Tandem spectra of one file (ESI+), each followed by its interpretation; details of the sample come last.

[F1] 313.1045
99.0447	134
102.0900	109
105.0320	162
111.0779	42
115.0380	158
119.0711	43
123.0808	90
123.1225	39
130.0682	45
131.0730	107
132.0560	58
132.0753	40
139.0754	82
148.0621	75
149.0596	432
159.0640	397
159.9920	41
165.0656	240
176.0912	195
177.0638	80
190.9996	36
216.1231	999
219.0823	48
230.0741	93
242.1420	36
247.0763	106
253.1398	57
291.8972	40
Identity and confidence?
Fragments with one fitting formula: 148.0621 C6H6N5+, 139.0754 C8H11O2+, 132.0560 C7H6N3+. Elutes at 99 s.

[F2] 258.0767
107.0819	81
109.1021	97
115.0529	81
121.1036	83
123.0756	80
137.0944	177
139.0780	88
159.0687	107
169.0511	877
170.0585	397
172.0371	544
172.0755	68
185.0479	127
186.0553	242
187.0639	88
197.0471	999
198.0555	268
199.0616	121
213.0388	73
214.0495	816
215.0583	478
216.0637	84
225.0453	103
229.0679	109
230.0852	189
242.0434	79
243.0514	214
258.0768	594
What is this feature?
Best ion formula, uncertain: C14H12NO4+. A better scan would help confirm this. Elutes at 219 s.

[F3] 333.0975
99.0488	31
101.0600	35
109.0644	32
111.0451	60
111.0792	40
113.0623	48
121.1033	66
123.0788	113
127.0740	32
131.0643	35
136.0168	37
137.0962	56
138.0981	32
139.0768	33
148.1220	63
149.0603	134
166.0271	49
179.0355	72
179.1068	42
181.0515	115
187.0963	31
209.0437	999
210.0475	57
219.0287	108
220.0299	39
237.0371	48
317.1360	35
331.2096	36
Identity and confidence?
Tentatively sulochrin, COC(=O)c1cc(O)cc(OC)c1C(=O)c1c(O)cc(C)cc1O (C17H16O7, [M+H]+). Likely class: Benzene and substituted derivatives. Elutes at 227 s.
Structure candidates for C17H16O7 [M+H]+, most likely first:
  sulochrin, COC(=O)c1cc(O)cc(OC)c1C(=O)c1c(O)cc(C)cc1O: 0.56
  COC(=O)c1cc(OC)cc(O)c1C(=O)c1c(O)cc(C)cc1O: 0.30
  none of these: 0.14

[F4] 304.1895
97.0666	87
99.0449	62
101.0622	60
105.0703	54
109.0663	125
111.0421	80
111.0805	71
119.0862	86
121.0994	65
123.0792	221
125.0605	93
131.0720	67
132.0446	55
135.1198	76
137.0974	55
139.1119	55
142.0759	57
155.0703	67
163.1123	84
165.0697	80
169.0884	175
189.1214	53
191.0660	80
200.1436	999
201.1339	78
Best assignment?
Fragments with one fitting formula: 155.0703 C8H11O3+, 139.1119 C9H15O+, 111.0805 C7H11O+, 105.0703 C8H9+. Elutes at 237 s.

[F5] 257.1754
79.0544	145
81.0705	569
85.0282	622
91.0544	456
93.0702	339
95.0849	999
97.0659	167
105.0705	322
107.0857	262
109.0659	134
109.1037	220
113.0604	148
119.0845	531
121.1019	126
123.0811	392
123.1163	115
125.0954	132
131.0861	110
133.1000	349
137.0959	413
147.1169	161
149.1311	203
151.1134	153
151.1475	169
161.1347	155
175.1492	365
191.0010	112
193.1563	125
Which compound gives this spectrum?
Ion C14H25O4+, likely [M+H]+ of C14H24O4; structure open. Likely class: Fatty Acyls. Elutes at 243 s.

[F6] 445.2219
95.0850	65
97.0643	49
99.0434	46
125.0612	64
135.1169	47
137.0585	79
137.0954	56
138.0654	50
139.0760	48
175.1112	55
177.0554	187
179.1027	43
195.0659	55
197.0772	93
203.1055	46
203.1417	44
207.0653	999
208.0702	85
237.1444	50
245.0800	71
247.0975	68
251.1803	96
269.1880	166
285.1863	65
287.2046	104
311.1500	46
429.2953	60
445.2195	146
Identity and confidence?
Best ion formula, uncertain: C25H33O7+. Elutes at 247 s.

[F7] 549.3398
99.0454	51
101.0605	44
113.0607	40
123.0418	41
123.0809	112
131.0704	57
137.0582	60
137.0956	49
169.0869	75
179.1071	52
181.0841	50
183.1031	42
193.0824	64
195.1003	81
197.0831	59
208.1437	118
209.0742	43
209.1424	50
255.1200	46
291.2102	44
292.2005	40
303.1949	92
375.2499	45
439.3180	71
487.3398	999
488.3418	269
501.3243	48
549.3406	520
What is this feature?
Main product ions: 487.3398 C28H48NaO5+, 439.3180 C27H44NaO3+, 303.1949 C19H27O3+. Best ion formula, uncertain: C29H50NaO8+. Elutes at 257 s.

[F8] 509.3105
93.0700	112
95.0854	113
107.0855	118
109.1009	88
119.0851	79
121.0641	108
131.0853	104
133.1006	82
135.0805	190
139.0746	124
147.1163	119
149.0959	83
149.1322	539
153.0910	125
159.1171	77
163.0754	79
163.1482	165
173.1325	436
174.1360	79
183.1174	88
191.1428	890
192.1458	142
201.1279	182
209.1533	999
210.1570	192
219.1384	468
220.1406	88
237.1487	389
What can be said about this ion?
Fragments with one fitting formula: 173.1325 C13H17+, 163.1482 C12H19+, 153.0910 C9H13O2+, 149.1322 C11H17+, 147.1163 C11H15+, 135.0805 C9H11O+, 107.0855 C8H11+, 95.0854 C7H11+. Elutes at 260 s.

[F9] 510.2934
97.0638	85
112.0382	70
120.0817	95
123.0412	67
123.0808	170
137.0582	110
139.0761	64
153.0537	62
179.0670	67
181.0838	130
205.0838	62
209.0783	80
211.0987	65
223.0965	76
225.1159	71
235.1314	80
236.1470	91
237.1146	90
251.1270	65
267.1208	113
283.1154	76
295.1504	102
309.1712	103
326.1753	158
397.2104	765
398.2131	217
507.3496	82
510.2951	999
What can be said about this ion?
Ion C27H41N3NaO5+, likely [M+Na]+ of C27H41N3O5; structure open. Another ion of the same compound would help confirm this. Elutes at 294 s.

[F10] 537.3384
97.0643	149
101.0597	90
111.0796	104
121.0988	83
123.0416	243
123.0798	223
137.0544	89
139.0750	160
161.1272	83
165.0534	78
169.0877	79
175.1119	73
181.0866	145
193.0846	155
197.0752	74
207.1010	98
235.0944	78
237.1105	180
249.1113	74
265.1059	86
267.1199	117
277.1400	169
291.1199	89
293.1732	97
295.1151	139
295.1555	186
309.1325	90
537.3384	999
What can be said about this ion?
Fragments with one fitting formula: 101.0597 C5H9O2+, 97.0643 C6H9O+. Elutes at 312 s.

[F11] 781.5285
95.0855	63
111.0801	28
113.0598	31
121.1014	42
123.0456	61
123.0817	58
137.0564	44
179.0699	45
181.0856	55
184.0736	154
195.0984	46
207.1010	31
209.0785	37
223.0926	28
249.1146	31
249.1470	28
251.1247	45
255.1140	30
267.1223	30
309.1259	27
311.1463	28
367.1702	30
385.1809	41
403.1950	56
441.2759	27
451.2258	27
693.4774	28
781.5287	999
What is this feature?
Fragments with one fitting formula: 121.1014 C9H13+, 113.0598 C6H9O2+, 111.0801 C7H11O+, 95.0855 C7H11+. Elutes at 333 s.

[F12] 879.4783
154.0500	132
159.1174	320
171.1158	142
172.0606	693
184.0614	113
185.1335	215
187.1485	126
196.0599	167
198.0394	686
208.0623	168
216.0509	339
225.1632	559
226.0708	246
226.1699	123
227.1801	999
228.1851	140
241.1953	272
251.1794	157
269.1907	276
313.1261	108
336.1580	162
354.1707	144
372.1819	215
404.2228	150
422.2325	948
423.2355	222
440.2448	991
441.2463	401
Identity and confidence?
The ion at 440.2448 would be the monomer if this is a proton-bound dimer. Fragments with one fitting formula: 172.0606 C7H10NO4+, 154.0500 C7H8NO3+. Elutes at 339 s.

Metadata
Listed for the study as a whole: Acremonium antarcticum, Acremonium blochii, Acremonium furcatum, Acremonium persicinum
MS platform: impact HD
Preparation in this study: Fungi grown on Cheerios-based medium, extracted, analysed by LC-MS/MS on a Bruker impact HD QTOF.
Method: LC-MS/MS, Bruker impact HD
Medium: Cheerios-based medium
Study: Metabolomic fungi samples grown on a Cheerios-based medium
